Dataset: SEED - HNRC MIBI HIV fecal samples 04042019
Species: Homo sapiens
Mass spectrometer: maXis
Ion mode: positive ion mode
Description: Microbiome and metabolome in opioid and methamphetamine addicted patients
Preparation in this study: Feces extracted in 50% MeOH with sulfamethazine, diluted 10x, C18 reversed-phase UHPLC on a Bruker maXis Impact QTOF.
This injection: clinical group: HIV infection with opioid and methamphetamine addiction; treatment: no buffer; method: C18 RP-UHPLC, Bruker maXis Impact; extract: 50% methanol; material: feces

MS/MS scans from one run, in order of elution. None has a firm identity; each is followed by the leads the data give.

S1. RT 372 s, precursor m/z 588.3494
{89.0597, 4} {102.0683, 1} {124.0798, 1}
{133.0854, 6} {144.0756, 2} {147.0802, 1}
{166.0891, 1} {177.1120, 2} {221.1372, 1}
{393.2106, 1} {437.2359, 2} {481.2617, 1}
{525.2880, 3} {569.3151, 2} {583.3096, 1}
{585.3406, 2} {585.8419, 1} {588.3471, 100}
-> Low-mass fragments fit 133.0854 C6H13O3+, 89.0597 C4H9O2+. Possible markers: 133.0854 (polyethylene glycol unit), 89.0597 (polyethylene glycol unit).

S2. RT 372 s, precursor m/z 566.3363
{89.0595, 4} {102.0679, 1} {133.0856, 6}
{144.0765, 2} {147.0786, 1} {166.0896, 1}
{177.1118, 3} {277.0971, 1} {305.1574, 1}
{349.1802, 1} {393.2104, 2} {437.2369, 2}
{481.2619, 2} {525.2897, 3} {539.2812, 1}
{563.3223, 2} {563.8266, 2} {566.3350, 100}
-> Low-mass fragments fit 144.0765 C5H10N3O2+, 133.0856 C6H13O3+, 89.0595 C4H9O2+. Possible markers: 133.0856 (polyethylene glycol unit), 89.0595 (polyethylene glycol unit).

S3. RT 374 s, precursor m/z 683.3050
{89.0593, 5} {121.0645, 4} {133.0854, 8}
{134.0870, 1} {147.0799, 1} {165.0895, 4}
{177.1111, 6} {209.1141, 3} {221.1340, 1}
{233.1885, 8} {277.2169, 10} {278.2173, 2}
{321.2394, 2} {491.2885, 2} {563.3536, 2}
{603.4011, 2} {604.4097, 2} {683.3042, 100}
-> Low-mass fragments fit 133.0854 C6H13O3+, 121.0645 C8H9O+, 89.0593 C4H9O2+. Possible markers: 133.0854 (polyethylene glycol unit), 89.0593 (polyethylene glycol unit).

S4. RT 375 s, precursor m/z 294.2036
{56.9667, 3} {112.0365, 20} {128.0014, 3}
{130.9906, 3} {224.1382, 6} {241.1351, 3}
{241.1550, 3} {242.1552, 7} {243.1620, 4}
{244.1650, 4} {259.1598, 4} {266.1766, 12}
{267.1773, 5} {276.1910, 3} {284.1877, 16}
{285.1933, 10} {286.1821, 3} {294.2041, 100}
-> Likely N-Dodecanoyl-N-methylglycine, CCCCCCCCCCCC(=O)N(C)CC(=O)O or a close isomer (C15H29NO3, [M+Na]+).

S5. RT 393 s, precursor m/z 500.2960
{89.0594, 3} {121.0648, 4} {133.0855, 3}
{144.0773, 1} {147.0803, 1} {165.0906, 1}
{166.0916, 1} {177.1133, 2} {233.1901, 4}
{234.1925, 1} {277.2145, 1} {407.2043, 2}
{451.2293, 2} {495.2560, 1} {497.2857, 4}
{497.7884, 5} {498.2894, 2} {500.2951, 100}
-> Low-mass fragments fit 133.0855 C6H13O3+, 121.0648 C8H9O+, 89.0594 C4H9O2+. Possible markers: 133.0855 (polyethylene glycol unit), 89.0594 (polyethylene glycol unit).

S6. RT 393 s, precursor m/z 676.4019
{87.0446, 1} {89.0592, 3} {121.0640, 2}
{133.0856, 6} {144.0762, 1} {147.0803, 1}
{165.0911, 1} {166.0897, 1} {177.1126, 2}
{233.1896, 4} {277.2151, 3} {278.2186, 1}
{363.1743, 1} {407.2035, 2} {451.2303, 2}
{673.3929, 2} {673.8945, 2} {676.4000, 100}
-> Low-mass fragments fit 165.0911 C10H13O2+, 144.0762 C5H10N3O2+, 133.0856 C6H13O3+, 89.0592 C4H9O2+. Possible markers: 133.0856 (polyethylene glycol unit), 89.0592 (polyethylene glycol unit).

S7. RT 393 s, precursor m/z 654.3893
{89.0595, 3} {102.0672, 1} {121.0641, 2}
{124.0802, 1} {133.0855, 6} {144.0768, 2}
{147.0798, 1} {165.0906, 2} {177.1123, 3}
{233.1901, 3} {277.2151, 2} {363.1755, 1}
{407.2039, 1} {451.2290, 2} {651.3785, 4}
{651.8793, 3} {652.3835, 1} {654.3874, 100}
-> Low-mass fragments fit 133.0855 C6H13O3+, 89.0595 C4H9O2+. Possible markers: 133.0855 (polyethylene glycol unit), 89.0595 (polyethylene glycol unit).

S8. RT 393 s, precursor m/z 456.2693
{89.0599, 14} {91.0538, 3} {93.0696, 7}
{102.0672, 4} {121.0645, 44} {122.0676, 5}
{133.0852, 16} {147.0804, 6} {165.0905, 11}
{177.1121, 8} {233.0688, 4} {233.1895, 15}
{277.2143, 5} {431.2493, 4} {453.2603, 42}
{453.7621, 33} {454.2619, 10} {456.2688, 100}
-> Low-mass fragments fit 121.0645 C8H9O+, 93.0696 C7H9+, 91.0538 C7H7+, 89.0599 C4H9O2+. Possible markers: 89.0599 (polyethylene glycol unit).

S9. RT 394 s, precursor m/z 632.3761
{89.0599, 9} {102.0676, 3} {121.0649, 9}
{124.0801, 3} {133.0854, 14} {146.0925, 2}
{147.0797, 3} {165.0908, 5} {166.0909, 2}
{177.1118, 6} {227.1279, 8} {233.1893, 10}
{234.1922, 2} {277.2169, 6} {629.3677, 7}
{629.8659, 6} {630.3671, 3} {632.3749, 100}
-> Low-mass fragments fit 133.0854 C6H13O3+, 121.0649 C8H9O+, 89.0599 C4H9O2+. Possible markers: 133.0854 (polyethylene glycol unit), 89.0599 (polyethylene glycol unit).

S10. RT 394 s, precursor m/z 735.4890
{87.0441, 9} [C4H7O2+] {89.0596, 43} [C4H9O2+] {121.0645, 21} [C8H9O+]
{131.0699, 10} [C6H11O3+] {133.0855, 89} [C6H13O3+] {147.0800, 21} [C10H11O+]
{149.0956, 10} [C10H13O+] {165.0906, 24} [C10H13O2+] {175.0965, 10} [C8H15O4+]
{177.1120, 39} [C8H17O4+] {209.1167, 9} [C12H17O3+] {221.1382, 8} [C10H21O5+]
{233.1897, 79} [C16H25O+] {234.1931, 15} {259.2054, 12} [C18H27O+]
{277.2159, 100} [C18H29O2+] {278.2194, 21} {321.2421, 13} [C20H33O3+]
-> [M+H]+ of C38H70O13; a weak lead is CCCCCCCCc1ccc(OCCOCCOCCOCCOCCOCCOCCOCCOCCOCCOCCOCCO)cc1 or something close to it. Confidence 0.51.
Possible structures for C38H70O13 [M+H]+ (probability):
30% CC(C)(C)CC(C)(C)c1ccc(OCCOCCOCCOCCOCCOCCOCCOCCOCCOCCOCCOCCO)cc1
16% CCCCCCCCc1ccc(OCCOCCOCCOCCOCCOCCOCCOCCOCCOCCOCCOCCO)cc1
54% other

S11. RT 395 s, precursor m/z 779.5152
{87.0440, 11} [C4H7O2+] {89.0597, 44} [C4H9O2+] {121.0645, 18} [C8H9O+]
{131.0699, 12} [C6H11O3+] {133.0855, 94} [C6H13O3+] {147.0801, 19} [C10H11O+]
{149.0957, 10} [C10H13O+] {165.0906, 22} [C10H13O2+] {175.0963, 13} [C8H15O4+]
{177.1118, 42} [C8H17O4+] {191.1062, 8} [C12H15O2+] {221.1377, 9} [C10H21O5+]
{233.1898, 73} [C16H25O+] {234.1932, 13} {259.2054, 13} [C18H27O+]
{277.2159, 100} [C18H29O2+] {278.2194, 20} {321.2419, 13} [C20H33O3+]
-> Tentative composition C40H75O14+. Confidence 0.90.

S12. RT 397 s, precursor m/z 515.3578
{89.0598, 43} {93.0699, 5} [C7H9+] {121.0645, 67} [C8H9O+]
{122.0680, 6} {133.0856, 44} {135.0808, 6} [C9H11O+]
{147.0801, 32} [C10H11O+] {149.0957, 13} [C10H13O+] {163.1112, 6} [C11H15O+]
{165.0907, 41} [C10H13O2+] {166.0940, 5} {177.1141, 12}
{209.1169, 11} [C12H17O3+] {233.1898, 100} [C16H25O+] {234.1931, 19}
{277.2159, 60} [C18H29O2+] {278.2196, 13} {403.2321, 5} [C20H35O8+]
-> Tentatively CC(C)(C)CC(C)(C)c1ccc(OCCOCCOCCOCCOCCOCCOCCO)cc1 (C28H50O8, [M+H]+). Confidence 0.64.
Possible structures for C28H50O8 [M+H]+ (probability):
64% CC(C)(C)CC(C)(C)c1ccc(OCCOCCOCCOCCOCCOCCOCCO)cc1
3% CCCCCCCCc1ccc(OCCOCCOCCOCCOCCOCCOCCO)cc1
33% other

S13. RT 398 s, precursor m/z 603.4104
{87.0440, 6} [C4H7O2+] {89.0597, 47} [C4H9O2+] {121.0645, 40} [C8H9O+]
{133.0856, 64} [C6H13O3+] {134.0892, 5} {147.0803, 28} [C10H11O+]
{149.0957, 12} [C10H13O+] {163.1115, 7} [C11H15O+] {165.0906, 35} [C10H13O2+]
{177.1126, 20} [C8H17O4+] {209.1172, 10} [C12H17O3+] {233.1899, 100} [C16H25O+]
{234.1934, 19} {259.2054, 6} [C18H27O+] {277.2160, 86} [C18H29O2+]
{278.2197, 19} {321.1827, 7} {321.2425, 6} [C20H33O3+]
-> Tentatively Igepal CA, CC(C)(C)CC(C)(C)c1ccc(OCCOCCOCCOCCOCCOCCOCCOCCOCCO)cc1 (C32H58O10, [M+H]+). Confidence 0.54.
Possible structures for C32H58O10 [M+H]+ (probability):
54% Igepal CA, CC(C)(C)CC(C)(C)c1ccc(OCCOCCOCCOCCOCCOCCOCCOCCOCCO)cc1
46% other

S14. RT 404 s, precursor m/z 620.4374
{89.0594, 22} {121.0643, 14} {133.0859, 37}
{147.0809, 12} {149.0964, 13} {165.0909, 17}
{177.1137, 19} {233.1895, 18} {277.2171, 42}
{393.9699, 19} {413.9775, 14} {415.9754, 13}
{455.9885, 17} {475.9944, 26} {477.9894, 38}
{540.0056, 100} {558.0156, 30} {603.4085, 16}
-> C32H62NO10+; most likely C32H58O10 as [M+NH4]+. No structure assigned. Some main peaks are unassigned, so the spectrum may be mixed.

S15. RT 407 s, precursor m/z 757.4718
{89.0598, 1} [C4H9O2+] {233.1897, 1} [C16H25O+] {755.4530, 1}
{757.4722, 100} [C38H70NaO13+ precursor]
-> Tentative composition C38H70NaO13+. Another ion of the same compound would help confirm this. Confidence 0.77.

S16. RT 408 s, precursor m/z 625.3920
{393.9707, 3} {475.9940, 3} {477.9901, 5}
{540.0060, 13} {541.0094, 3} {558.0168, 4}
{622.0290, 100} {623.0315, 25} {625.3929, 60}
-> Composition C32H58NaO10+; not identified further. Another ion of the same compound would help confirm this. Some main peaks are unassigned, so the spectrum may be mixed.

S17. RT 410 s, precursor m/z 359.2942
{81.0691, 29} [C6H9+] {93.0711, 33} {95.0856, 72} [C7H11+]
{107.0859, 62} [C8H11+] {109.1009, 41} [C8H13+] {119.0847, 23} [C9H11+]
{121.1014, 84} [C9H13+] {123.1162, 27} [C9H15+] {133.1006, 36} [C10H13+]
{135.1162, 100} [C10H15+] {147.1165, 25} [C11H15+] {149.0945, 25}
{149.1313, 89} [C11H17+] {161.1317, 22} [C12H17+] {163.1469, 68} [C12H19+]
{177.1259, 25} {195.1378, 33} [C12H19O2+] {359.2939, 68} [C24H39O2+ precursor]
-> Tentatively Lithocholic acid, CC(CCC(=O)O)C1CCC2C3CCC4CC(O)CCC4(C)C3CCC12C (C24H40O3, [M+H-H2O]+). Confidence 0.60.
Possible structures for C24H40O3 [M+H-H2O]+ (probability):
60% Lithocholic acid, CC(CCC(=O)O)C1CCC2C3CCC4CC(O)CCC4(C)C3CCC12C
4% CC(CCC(=O)O)C1CCC2C3CCC4CCCC(O)C4(C)C3CCC12C
3% 7alpha-Hydroxy-5beta-cholan-24-oic Acid, CC(CCC(=O)O)C1CCC2C3C(O)CC4CCCCC4(C)C3CCC12C
33% other

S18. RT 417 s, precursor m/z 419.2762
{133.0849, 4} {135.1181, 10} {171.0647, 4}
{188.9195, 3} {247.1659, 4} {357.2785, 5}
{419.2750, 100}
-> Tentative composition C23H40NaO5+. This scan alone may not settle the call.

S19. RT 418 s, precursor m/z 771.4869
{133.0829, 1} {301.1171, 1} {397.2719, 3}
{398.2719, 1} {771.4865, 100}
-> Tentative composition C39H72NaO13+. Another ion of the same compound would help confirm this. Confidence 0.67.

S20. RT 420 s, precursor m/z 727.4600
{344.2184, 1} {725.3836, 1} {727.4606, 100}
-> Tentative composition C37H68NaO12+. Another ion of the same compound would help confirm this.

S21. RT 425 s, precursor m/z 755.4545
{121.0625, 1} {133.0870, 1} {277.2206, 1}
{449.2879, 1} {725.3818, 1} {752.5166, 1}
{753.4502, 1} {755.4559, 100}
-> Composition C38H68NaO13+; not identified further. Another ion of the same compound would help confirm this.

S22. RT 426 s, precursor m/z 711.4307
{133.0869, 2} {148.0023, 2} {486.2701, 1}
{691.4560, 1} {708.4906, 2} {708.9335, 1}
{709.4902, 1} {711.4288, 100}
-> Tentative composition C36H64NaO12+. Another ion of the same compound would help confirm this.

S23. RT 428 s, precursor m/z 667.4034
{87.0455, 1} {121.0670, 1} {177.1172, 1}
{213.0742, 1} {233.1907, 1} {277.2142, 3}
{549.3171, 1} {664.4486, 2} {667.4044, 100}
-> Composition C34H60NaO11+; not identified further. Another ion of the same compound would help confirm this.

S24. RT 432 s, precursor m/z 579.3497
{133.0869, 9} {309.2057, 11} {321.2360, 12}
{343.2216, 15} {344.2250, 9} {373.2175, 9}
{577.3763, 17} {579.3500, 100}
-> Composition C30H52NaO9+; not identified further. Another ion of the same compound would help confirm this.

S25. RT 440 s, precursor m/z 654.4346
{147.1160, 5} [C11H15+] {158.0820, 8} {159.1158, 7} [C12H15+]
{161.1320, 8} [C12H17+] {199.1465, 6} {209.1313, 19} [C16H17+]
{211.1484, 5} [C16H19+] {213.1629, 8} [C16H21+] {225.1630, 5} [C17H21+]
{227.1425, 22} [C16H19O+] {227.1785, 7} [C17H23+] {318.2034, 6}
{319.2416, 26} [C24H31+] {320.2455, 5} {337.2522, 84} [C24H33O+]
{338.2573, 18} {412.2834, 100} [C26H38NO3+] {413.2886, 25}
-> Tentative composition C39H60NO7+. Confidence 0.54.
